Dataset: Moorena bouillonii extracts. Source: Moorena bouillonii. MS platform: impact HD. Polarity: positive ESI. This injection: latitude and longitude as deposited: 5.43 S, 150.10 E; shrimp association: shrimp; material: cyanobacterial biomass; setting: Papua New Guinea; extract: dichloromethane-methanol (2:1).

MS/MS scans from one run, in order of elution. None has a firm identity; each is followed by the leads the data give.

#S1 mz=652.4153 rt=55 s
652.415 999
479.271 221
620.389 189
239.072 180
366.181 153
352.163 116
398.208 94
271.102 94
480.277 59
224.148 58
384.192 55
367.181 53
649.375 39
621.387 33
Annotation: Precursor loses CH4O to 620.389.

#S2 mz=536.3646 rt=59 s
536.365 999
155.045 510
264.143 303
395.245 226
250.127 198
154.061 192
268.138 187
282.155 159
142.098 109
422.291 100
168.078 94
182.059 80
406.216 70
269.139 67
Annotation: Fragments with one fitting formula: 155.045 C6H7N2O3+, 154.061 C6H8N3O2+.

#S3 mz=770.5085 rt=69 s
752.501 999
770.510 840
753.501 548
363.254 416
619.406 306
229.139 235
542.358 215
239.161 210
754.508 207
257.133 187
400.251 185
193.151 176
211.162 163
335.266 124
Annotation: Not annotated.

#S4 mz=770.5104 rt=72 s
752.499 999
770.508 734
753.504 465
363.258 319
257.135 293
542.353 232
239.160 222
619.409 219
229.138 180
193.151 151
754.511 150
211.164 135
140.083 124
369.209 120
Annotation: Precursor loses H2O to 752.499.

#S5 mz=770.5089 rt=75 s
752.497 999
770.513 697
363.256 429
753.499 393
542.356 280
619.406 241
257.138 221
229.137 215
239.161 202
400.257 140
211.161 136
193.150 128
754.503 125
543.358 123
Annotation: Precursor loses H2O to 752.497.

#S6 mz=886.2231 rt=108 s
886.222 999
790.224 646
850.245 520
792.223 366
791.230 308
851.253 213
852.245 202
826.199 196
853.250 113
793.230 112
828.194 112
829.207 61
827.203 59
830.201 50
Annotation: Precursor loses HCl to 850.245, C2H4O2 to 826.199.

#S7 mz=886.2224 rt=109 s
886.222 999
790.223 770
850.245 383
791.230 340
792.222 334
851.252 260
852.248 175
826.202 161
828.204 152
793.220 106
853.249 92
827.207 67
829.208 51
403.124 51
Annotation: Precursor loses HCl to 850.245, C2H4O2 to 826.202.

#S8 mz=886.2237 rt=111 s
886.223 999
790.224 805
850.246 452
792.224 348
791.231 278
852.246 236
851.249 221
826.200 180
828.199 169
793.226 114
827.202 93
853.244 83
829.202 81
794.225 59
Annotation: Precursor loses HCl to 850.246, C2H4O2 to 826.200.

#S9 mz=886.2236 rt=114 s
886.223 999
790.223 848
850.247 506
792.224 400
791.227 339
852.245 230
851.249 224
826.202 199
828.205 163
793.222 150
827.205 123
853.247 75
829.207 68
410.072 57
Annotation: Precursor loses HCl to 850.247, C2H4O2 to 826.202.

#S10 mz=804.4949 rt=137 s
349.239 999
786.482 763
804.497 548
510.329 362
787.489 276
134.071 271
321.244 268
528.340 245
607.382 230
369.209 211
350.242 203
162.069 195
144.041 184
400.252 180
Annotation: Precursor loses H2O to 786.482. Fragments with one fitting formula: 134.071 C7H8N3+.

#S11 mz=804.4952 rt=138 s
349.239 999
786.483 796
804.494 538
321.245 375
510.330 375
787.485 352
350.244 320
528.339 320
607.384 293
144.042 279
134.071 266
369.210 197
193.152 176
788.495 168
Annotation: Precursor loses H2O to 786.483. Fragments with one fitting formula: 134.071 C7H8N3+.

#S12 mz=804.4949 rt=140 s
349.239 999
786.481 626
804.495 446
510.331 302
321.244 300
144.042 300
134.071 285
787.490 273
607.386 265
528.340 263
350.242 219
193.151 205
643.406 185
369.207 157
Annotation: Precursor loses H2O to 786.481. Fragments with one fitting formula: 134.071 C7H8N3+.

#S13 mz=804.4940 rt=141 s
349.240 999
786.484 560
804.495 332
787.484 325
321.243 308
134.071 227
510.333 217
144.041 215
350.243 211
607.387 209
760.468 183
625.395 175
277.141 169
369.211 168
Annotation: Precursor loses H2O to 786.484. Fragments with one fitting formula: 134.071 C7H8N3+.

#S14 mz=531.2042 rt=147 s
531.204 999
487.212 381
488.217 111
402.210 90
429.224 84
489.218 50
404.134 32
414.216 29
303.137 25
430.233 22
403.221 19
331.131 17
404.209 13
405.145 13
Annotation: Precursor loses CO2 to 487.212. Tentative formulas, best first: C27H30F3N4O2S+ (score 0.27, explains 77%).

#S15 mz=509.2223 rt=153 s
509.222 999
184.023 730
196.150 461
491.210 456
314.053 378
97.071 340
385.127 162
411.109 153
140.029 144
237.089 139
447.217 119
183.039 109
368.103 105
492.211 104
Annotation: Precursor loses H2O to 491.210.

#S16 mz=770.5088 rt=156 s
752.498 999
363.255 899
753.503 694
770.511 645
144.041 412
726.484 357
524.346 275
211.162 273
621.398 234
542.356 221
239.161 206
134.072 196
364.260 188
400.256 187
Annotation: Precursor loses H2O to 752.498.

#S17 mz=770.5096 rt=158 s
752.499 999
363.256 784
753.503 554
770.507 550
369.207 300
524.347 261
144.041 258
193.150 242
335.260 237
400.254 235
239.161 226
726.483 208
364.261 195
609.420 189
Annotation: Precursor loses H2O to 752.499.

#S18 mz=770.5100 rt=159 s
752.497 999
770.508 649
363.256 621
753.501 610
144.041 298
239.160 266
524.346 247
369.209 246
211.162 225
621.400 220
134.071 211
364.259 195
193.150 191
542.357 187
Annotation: Precursor loses H2O to 752.497. Fragments with one fitting formula: 134.071 C7H8N3+.

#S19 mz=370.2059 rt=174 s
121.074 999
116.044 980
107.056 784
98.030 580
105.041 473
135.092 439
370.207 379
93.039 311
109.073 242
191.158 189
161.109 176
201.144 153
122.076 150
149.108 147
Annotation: Fragments with one fitting formula: 135.092 C8H11N2+.

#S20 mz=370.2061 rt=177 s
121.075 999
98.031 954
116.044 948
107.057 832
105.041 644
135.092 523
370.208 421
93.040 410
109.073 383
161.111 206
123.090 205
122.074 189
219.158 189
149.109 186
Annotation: Fragments with one fitting formula: 135.092 C8H11N2+.

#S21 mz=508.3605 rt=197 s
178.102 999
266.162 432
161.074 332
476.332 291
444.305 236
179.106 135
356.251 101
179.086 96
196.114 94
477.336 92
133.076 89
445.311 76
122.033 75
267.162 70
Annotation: Precursor loses CH4O to 476.332. Fragments with one fitting formula: 133.076 C8H9N2+.

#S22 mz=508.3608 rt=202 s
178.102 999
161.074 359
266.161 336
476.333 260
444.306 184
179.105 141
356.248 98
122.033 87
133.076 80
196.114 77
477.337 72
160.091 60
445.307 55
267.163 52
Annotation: Precursor loses CH4O to 476.333. Fragments with one fitting formula: 133.076 C8H9N2+.

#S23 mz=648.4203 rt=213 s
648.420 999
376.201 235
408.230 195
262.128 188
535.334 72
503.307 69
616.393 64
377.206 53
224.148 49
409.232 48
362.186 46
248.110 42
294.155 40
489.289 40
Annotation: Precursor loses CH4O to 616.393.

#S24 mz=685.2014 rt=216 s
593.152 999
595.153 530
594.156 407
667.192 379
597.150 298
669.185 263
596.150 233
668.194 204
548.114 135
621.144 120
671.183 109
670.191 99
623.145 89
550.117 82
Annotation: Tentative formulas, best first: C28H34FN4O15+ (score 0.80, explains 89%). The first would be C28H33FN4O15 as [M+H]+. Under C28H34FN4O15+: peaks explained: 671.183 C27H32FN4O15+, 667.192 C28H32FN4O14+, 623.145 C25H27N4O15+, 596.150 C28H26N3O12+.

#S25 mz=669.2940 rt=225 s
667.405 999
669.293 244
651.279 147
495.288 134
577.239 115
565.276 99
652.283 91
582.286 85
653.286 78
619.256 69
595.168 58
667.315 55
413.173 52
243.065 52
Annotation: Ion formula probably C37H41N4O8+. A better scan would help confirm this. Much of the strong signal is not assigned to this ion.

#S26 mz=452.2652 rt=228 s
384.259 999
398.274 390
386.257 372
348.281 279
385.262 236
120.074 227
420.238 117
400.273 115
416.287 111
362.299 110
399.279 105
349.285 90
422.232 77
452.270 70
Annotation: Precursor loses CH4O to 420.238, HCl to 416.287.

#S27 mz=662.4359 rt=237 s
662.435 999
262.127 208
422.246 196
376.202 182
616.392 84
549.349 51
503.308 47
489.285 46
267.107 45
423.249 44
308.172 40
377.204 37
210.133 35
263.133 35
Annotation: Precursor loses C2H6O to 616.392.

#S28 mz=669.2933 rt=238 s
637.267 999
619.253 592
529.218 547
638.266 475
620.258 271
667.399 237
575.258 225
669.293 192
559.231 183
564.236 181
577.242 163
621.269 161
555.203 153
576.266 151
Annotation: Ion C37H41N4O8+, likely [M+H]+ of C37H40N4O8; structure open. Likely class: Tetrapyrroles and derivatives.
Assigned peaks: m/z 669.293 C37H41N4O8+ precursor | m/z 637.267 C36H37N4O7+ (CH4O lost) | m/z 621.269 C36H37N4O6+ (CH4O2 lost) | m/z 619.253 C36H35N4O6+ (CH6O2 lost)

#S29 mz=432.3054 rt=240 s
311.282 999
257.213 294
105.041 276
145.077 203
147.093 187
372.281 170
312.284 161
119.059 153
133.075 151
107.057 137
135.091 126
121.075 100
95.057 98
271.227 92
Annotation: Fragments with one fitting formula: 135.091 C8H11N2+, 121.075 C7H9N2+.
